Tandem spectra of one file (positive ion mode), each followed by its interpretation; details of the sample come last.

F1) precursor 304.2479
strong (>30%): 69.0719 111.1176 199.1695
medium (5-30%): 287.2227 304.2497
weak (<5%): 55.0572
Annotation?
Likely 2,2,4-Trimethyl-1,3-pentadienol diisobutyrate, CC(C)C(=O)OCC(C)(C)C(OC(=O)C(C)C)C(C)C (C16H30O4, [M+NH4]+). Likely class: Carboxylic acids and derivatives. (p = 0.89). Elutes at 99 s.
Peak formulas, by exact mass: m/z 304.2497 C16H34NO4+ (precursor); m/z 287.2227 C16H31O4+ (loss of NH3); m/z 199.1695 C12H23O2+ (loss of C4H11NO2); m/z 111.1176 C8H15+ (loss of C8H19NO4)
Chance of each structure for C16H30O4 [M+NH4]+: 89% 2,2,4-Trimethyl-1,3-pentadienol diisobutyrate, CC(C)C(=O)OCC(C)(C)C(OC(=O)C(C)C)C(C)C; 11% something else

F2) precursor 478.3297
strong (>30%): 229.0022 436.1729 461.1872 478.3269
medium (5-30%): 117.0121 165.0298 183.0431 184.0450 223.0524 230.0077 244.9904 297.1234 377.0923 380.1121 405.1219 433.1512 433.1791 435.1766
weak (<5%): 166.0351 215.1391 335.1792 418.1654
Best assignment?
Ion formula probably C24H49NO6P+. This ion alone may not settle the call. Elutes at 102 s.

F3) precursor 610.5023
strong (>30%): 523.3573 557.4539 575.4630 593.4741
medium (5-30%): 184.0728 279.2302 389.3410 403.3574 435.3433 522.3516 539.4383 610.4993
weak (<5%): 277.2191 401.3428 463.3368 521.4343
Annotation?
Ion formula probably C36H68NO6+. This ion alone may not settle the call. Elutes at 105 s.

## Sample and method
Organism: Homo sapiens
Study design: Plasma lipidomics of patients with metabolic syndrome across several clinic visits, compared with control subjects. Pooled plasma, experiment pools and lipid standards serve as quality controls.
Sample: time: visit 3; clinical group: metabolic syndrome; material: plasma
Project: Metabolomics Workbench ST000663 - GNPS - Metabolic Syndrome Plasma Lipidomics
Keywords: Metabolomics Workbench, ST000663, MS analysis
